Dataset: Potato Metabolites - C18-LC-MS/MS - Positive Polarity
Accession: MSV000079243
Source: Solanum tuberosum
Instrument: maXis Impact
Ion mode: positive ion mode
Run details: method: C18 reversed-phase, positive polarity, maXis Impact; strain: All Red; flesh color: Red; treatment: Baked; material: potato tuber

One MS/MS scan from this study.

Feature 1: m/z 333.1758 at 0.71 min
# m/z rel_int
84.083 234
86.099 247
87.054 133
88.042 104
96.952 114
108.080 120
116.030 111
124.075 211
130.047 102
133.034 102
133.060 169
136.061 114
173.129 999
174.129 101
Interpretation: Low-mass fragments fit 108.080 C7H10N+.
